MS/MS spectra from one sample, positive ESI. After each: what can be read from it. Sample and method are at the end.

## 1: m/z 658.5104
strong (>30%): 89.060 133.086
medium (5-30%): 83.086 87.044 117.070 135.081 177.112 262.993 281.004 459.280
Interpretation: Ion C33H72NO11+, likely [M+NH4]+ of C33H68O11; structure open. Likely class: Organooxygen compounds. Observed at 11.1 min.
Candidates for C33H68O11 [M+NH4]+, with the chance of each: 22% C13-Alcohol-10-ethoxylate, CCCCCCCCCCCCCOCCOCCOCCOCCOCCOCCOCCOCCOCCOCCO; 20% CCCCCCCCCCCC(C)OCCOCCOCCOCCOCCOCCOCCOCCOCCOCCO; 5% CC(C)CCCCCCCCCCOCCOCCOCCOCCOCCOCCOCCOCCOCCOCCO; 53% something else
Fragment ions: 83.086: C6H11+; 87.044: C4H7O2+; 89.060: C4H9O2+; 117.070: C9H9+; 133.086: C6H13O3+; 135.081: C9H11O+; 177.112: C8H17O4+; 459.280: C20H43O11+

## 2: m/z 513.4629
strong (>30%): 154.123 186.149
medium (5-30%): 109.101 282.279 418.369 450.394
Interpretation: Best ion formula, uncertain: C30H61N2O4+. Observed at 11.7 min.
Fragment ions: 109.101: C8H13+; 154.123: C9H16NO+; 186.149: C10H20NO2+; 282.279: C18H36NO+; 418.369: C27H48NO2+ (loss of C3H13NO2); 450.394: C28H52NO3+ (loss of C2H9NO)

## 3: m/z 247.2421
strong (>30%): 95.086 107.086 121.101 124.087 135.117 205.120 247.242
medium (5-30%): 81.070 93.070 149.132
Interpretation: Ion formula C18H31+; adduct and structure open. Possibly formed in the source. Observed at 11.3 min.
Fragment ions: 81.070: C6H9+; 93.070: C7H9+; 95.086: C7H11+; 107.086: C8H11+; 121.101: C9H13+; 135.117: C10H15+; 149.132: C11H17+ (loss of C7H14); 247.242: C18H31+ precursor

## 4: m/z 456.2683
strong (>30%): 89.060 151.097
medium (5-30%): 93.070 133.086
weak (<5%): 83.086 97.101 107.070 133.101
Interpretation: Small ions: 151.097 C6H15O4+, 133.086 C6H13O3+, 93.070 C7H9+, 89.060 C4H9O2+. Often a marker: 89.060 (polyethylene glycol unit); isomers are possible. Observed at 11.3 min.

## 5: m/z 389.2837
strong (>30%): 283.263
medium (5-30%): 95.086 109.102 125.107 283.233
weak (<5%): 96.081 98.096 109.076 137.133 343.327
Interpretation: Small ions: 125.107 C7H13N2+, 109.102 C8H13+, 95.086 C7H11+. Candidate ion formulas, none certain: C20H41N2O3S+ 0.18. Observed at 11.5 min.

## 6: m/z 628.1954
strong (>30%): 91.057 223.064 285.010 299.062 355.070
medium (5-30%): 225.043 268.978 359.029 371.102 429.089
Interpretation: Reads as siloxane background ion. Observed at 11.7 min.

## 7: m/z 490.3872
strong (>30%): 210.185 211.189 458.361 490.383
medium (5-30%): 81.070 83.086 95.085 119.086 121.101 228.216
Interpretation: Losses from the precursor: CH4O to 458.361. Small ions: 121.101 C9H13+, 119.086 C9H11+, 95.085 C7H11+, 83.086 C6H11+, 81.070 C6H9+. Observed at 11.5 min.

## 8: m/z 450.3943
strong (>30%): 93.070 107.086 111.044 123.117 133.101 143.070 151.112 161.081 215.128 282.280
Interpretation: Ion formula C28H52NO3+; adduct and structure open. This scan alone may not settle the call. Observed at 11.5 min.
Fragment ions: 93.070: C7H9+; 107.086: C8H11+; 111.044: C6H7O2+; 123.117: C9H15+; 133.101: C10H13+; 143.070: C7H11O3+; 151.112: C10H15O+; 282.280: C18H36NO+

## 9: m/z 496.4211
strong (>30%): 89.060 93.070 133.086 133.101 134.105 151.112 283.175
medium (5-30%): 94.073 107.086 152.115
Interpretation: Ion C26H58NO7+, likely [M+NH4]+ of C26H54O7; structure open. Observed at 11.5 min.
Candidates for C26H54O7 [M+NH4]+, with the chance of each: 34% 3,6,9,12,15,18-Hexaoxadotriacontan-1-ol, CCCCCCCCCCCCCCOCCOCCOCCOCCOCCOCCO; 66% something else
Fragment ions: 93.070: C7H9+; 107.086: C8H11+; 133.101: C10H13+; 151.112: C10H15O+; 283.175: C12H27O7+

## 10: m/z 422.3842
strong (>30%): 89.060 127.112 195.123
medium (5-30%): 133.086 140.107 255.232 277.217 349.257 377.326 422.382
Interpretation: [M+NH4]+ of C23H48O5; a weak lead is 2-[2-[2-(2-pentadecoxyethoxy)ethoxy]ethoxy]ethanol, CCCCCCCCCCCCCCCOCCOCCOCCOCCO or something close to it. Observed at 11.2 min.
Candidates for C23H48O5 [M+NH4]+, with the chance of each: 51% 2-[2-[2-(2-pentadecoxyethoxy)ethoxy]ethoxy]ethanol, CCCCCCCCCCCCCCCOCCOCCOCCOCCO; 5% CC(C)CCCC(C)CCCC(C)CCOCCOCCOCCOCCO; 44% something else
Fragment ions: 127.112: C8H15O+; 195.123: C8H19O5+; 377.326: C21H45O5+ (loss of C2H7N); 422.382: C23H52NO5+ precursor

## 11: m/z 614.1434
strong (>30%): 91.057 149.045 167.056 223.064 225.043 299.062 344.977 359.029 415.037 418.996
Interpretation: Small ions: 149.045 C5H9O5+. Observed at 11.6 min.

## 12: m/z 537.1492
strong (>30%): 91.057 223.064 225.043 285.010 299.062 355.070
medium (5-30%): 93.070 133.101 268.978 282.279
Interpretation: Reads as siloxane background ion. Observed at 11.3 min.

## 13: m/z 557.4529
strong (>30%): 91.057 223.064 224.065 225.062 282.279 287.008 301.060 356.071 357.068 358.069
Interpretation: Best ion formula, uncertain: C31H61N2O6+. This ion alone may not settle the call. Much of the strong signal is not assigned to this ion. Observed at 11.3 min.

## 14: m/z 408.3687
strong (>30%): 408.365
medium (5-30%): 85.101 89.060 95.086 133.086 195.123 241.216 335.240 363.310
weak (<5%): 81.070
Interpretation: Losses from the precursor: C2H7N to 363.310. Small ions: 133.086 C6H13O3+, 95.086 C7H11+, 89.060 C4H9O2+, 85.101 C6H13+, 81.070 C6H9+. Often a marker: 133.086 (polyethylene glycol unit), 89.060 (polyethylene glycol unit); isomers are possible. Observed at 11.0 min.

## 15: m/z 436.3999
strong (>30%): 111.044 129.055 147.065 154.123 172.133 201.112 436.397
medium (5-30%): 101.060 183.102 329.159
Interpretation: Best ion formula, uncertain: C24H54NO5+. Observed at 11.5 min.
Fragment ions: 101.060: C5H9O2+; 111.044: C6H7O2+; 129.055: C6H9O3+; 147.065: C6H11O4+; 154.123: C9H16NO+; 172.133: C9H18NO2+; 436.397: C24H54NO5+ precursor

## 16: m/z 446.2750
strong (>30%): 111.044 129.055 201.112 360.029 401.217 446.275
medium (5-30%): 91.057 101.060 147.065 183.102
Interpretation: Best ion formula, uncertain: C22H40NO8+. Observed at 11.6 min.
Fragment ions: 101.060: C5H9O2+; 111.044: C6H7O2+; 129.055: C6H9O3+; 147.065: C6H11O4+; 183.102: C10H15O3+; 201.112: C10H17O4+; 401.217: C20H33O8+ (loss of C2H7N); 446.275: C22H40NO8+ precursor

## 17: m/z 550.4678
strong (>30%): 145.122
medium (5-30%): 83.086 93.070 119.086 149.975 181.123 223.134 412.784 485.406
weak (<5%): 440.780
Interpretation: Best ion formula, uncertain: C30H64NO7+. This ion alone may not settle the call. Observed at 11.4 min.
Fragment ions: 83.086: C6H11+; 93.070: C7H9+; 119.086: C9H11+; 145.122: C8H17O2+; 181.123: C11H17O2+; 223.134: C13H19O3+

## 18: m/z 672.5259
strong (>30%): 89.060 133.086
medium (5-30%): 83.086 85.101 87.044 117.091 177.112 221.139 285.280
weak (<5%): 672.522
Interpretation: Ion C34H74NO11+, likely [M+NH4]+ of C34H70O11; structure open. Observed at 11.4 min.
Candidates for C34H70O11 [M+NH4]+, with the chance of each: 28% CCCCCCCCCCCCCCOCCOCCOCCOCCOCCOCCOCCOCCOCCOCCO; 5% CCCCCCCCCCCCC(C)OCCOCCOCCOCCOCCOCCOCCOCCOCCOCCO (in silico); 67% something else
Fragment ions: 83.086: C6H11+; 85.101: C6H13+; 87.044: C4H7O2+; 89.060: C4H9O2+; 117.091: C6H13O2+; 133.086: C6H13O3+; 177.112: C8H17O4+; 221.139: C10H21O5+; 285.280: C18H37O2+; 672.522: C34H74NO11+ precursor

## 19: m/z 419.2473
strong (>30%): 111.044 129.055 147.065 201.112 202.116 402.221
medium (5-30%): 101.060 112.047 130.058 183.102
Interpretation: Reads as magnesium adduct ion (MgC17H37N3O7+). Observed at 11.2 min.

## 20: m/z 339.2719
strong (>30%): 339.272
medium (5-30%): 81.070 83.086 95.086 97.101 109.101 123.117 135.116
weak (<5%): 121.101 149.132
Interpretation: Small ions: 135.116 C10H15+, 123.117 C9H15+, 121.101 C9H13+, 109.101 C8H13+, 97.101 C7H13+, 95.086 C7H11+, 83.086 C6H11+, 81.070 C6H9+. Observed at 11.6 min.

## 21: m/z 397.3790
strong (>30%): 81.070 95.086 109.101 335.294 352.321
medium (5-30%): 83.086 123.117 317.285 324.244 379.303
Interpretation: Best ion formula, uncertain: C24H49N2O2+. This ion alone may not settle the call. Observed at 11.1 min.
Fragment ions: 81.070: C6H9+; 83.086: C6H11+; 95.086: C7H11+; 109.101: C8H13+; 123.117: C9H15+; 352.321: C22H42NO2+ (loss of C2H7N)

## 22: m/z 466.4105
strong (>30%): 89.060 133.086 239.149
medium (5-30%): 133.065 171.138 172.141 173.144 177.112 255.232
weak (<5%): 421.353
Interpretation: Ion C25H56NO6+, likely [M+NH4]+ of C25H52O6; structure open. Observed at 11.2 min.
Candidates for C25H52O6 [M+NH4]+, with the chance of each: 22% CCCCCCCCCCCCCCCOCCOCCOCCOCCOCCO; 4% CCCCCCCCCCCCCC(C)OCCOCCOCCOCCOCCO (in silico); 74% something else
Fragment ions: 133.065: C9H9O+; 171.138: C10H19O2+; 239.149: C10H23O6+; 255.232: C16H31O2+; 421.353: C23H49O6+ (loss of C2H7N)

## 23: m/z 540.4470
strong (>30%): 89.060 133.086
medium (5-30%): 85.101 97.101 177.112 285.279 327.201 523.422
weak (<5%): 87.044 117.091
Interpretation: [M+NH4]+ of C28H58O8; a weak lead is CCCCCCCCCCCCCCOCCOCCOCCOCCOCCOCCOCCO or something close to it. Likely class: Organooxygen compounds. Observed at 11.4 min.
Candidates for C28H58O8 [M+NH4]+, with the chance of each: 59% CCCCCCCCCCCCCCOCCOCCOCCOCCOCCOCCOCCO; 41% something else
Fragment ions: 85.101: C6H13+; 87.044: C4H7O2+; 97.101: C7H13+; 117.091: C6H13O2+; 285.279: C18H37O2+; 327.201: C14H31O8+; 523.422: C28H59O8+ (loss of NH3)

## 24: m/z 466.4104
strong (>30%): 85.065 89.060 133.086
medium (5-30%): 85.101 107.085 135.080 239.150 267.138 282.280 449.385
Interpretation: [M+NH4]+ of C25H52O6; a weak lead is CCCCCCCCCCCCCCCOCCOCCOCCOCCOCCO or something close to it. Likely class: Organooxygen compounds. Observed at 11.7 min.
Candidates for C25H52O6 [M+NH4]+, with the chance of each: 27% CCCCCCCCCCCCCCCOCCOCCOCCOCCOCCO; 73% something else
Fragment ions: 85.065: C5H9O+; 85.101: C6H13+; 107.085: C8H11+; 135.080: C9H11O+; 239.150: C10H23O6+; 449.385: C25H53O6+ (loss of NH3)

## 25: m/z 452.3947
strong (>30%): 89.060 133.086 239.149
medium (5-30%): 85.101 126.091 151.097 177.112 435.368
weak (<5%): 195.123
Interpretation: Likely CCCCCCCCCCCCCCOCCOCCOCCOCCOCCO or a close isomer (C24H50O6, [M+NH4]+). Likely class: Organooxygen compounds. Observed at 11.5 min.
Candidates for C24H50O6 [M+NH4]+, with the chance of each: 73% CCCCCCCCCCCCCCOCCOCCOCCOCCOCCO; 27% something else
Fragment ions: 85.101: C6H13+; 151.097: C6H15O4+; 195.123: C8H19O5+; 239.149: C10H23O6+; 435.368: C24H51O6+ (loss of NH3)

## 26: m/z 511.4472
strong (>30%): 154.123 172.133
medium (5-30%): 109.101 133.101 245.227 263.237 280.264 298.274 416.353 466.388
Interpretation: Best ion formula, uncertain: C30H59N2O4+. Observed at 11.2 min.
Fragment ions: 109.101: C8H13+; 133.101: C10H13+; 154.123: C9H16NO+; 172.133: C9H18NO2+; 245.227: C18H29+; 263.237: C18H31O+; 280.264: C18H34NO+; 298.274: C18H36NO2+; 416.353: C27H46NO2+ (loss of C3H13NO2); 466.388: C28H52NO4+ (loss of C2H7N)

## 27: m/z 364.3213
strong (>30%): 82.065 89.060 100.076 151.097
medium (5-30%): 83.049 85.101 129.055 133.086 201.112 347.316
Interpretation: Ion formula C23H42NO2+; adduct and structure open. This scan alone may not settle the call. Observed at 11.5 min.
Fragment ions: 82.065: C5H8N+; 83.049: C5H7O+; 85.101: C6H13+; 100.076: C5H10NO+

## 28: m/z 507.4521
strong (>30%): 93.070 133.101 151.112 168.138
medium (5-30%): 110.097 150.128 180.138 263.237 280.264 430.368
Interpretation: Best ion formula, uncertain: C31H59N2O3+. This ion alone may not settle the call. Observed at 11.5 min.
Fragment ions: 93.070: C7H9+; 110.097: C7H12N+; 133.101: C10H13+; 150.128: C10H16N+; 151.112: C10H15O+; 168.138: C10H18NO+; 180.138: C11H18NO+; 263.237: C18H31O+; 280.264: C18H34NO+; 430.368: C28H48NO2+ (loss of C3H11NO)

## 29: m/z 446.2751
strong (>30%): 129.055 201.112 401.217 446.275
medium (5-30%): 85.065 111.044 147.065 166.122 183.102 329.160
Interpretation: Best ion formula, uncertain: C22H40NO8+. Observed at 11.0 min.
Fragment ions: 85.065: C5H9O+; 111.044: C6H7O2+; 129.055: C6H9O3+; 147.065: C6H11O4+; 166.122: C10H16NO+; 183.102: C10H15O3+; 201.112: C10H17O4+; 329.160: C16H25O7+; 401.217: C20H33O8+ (loss of C2H7N); 446.275: C22H40NO8+ precursor

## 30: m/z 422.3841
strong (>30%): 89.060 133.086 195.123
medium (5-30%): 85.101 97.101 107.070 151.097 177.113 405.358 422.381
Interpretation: [M+NH4]+ of C23H48O5; a weak lead is 2-[2-[2-(2-pentadecoxyethoxy)ethoxy]ethoxy]ethanol, CCCCCCCCCCCCCCCOCCOCCOCCOCCO or something close to it. Likely class: Organooxygen compounds. Observed at 11.7 min.
Candidates for C23H48O5 [M+NH4]+, with the chance of each: 55% 2-[2-[2-(2-pentadecoxyethoxy)ethoxy]ethoxy]ethanol, CCCCCCCCCCCCCCCOCCOCCOCCOCCO; 45% something else
Fragment ions: 85.101: C6H13+; 97.101: C7H13+; 107.070: C4H11O3+; 151.097: C6H15O4+; 195.123: C8H19O5+; 405.358: C23H49O5+ (loss of NH3); 422.381: C23H52NO5+ precursor

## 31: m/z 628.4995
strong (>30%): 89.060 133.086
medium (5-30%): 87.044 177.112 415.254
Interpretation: [M+NH4]+ of C32H66O10; a weak lead is CCCCCCCCCCCCCCOCCOCCOCCOCCOCCOCCOCCOCCOCCO or something close to it. Observed at 11.3 min.
Candidates for C32H66O10 [M+NH4]+, with the chance of each: 66% CCCCCCCCCCCCCCOCCOCCOCCOCCOCCOCCOCCOCCOCCO; 34% something else
Fragment ions: 87.044: C4H7O2+; 89.060: C4H9O2+; 133.086: C6H13O3+; 177.112: C8H17O4+; 415.254: C18H39O10+

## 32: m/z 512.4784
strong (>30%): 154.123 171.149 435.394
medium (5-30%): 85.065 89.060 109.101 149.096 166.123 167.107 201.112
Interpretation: Small ions: 171.149 C9H19N2O+, 167.107 C10H15O2+, 166.123 C10H16NO+, 154.123 C9H16NO+, 149.096 C10H13O+, 109.101 C8H13+, 89.060 C4H9O2+, 85.065 C5H9O+. Candidate ion formulas, none certain: C30H62N3O3+ 0.46. Observed at 11.4 min.

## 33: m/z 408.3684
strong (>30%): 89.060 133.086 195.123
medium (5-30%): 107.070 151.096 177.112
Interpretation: [M+NH4]+ of C22H46O5; a weak lead is 2-[2-[2-(2-tetradecoxyethoxy)ethoxy]ethoxy]ethanol, CCCCCCCCCCCCCCOCCOCCOCCOCCO or something close to it. Likely class: Organooxygen compounds. Observed at 11.4 min.
Candidates for C22H46O5 [M+NH4]+, with the chance of each: 64% 2-[2-[2-(2-tetradecoxyethoxy)ethoxy]ethoxy]ethanol, CCCCCCCCCCCCCCOCCOCCOCCOCCO; 36% something else
Fragment ions: 107.070: C4H11O3+; 151.096: C6H15O4+; 195.123: C8H19O5+

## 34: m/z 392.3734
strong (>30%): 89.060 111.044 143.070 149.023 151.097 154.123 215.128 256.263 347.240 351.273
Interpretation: Best ion formula, uncertain: C22H50NO4+. Observed at 11.4 min.

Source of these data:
Source given for the study: environmental samples
Acquired on: Q Exactive
Study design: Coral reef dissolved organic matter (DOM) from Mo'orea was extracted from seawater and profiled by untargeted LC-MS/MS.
Method: Q Exactive LC-MS/MS, PPL extract
Setting: coral reef, Mo'orea
Material: seawater DOM (PPL extract)
Title: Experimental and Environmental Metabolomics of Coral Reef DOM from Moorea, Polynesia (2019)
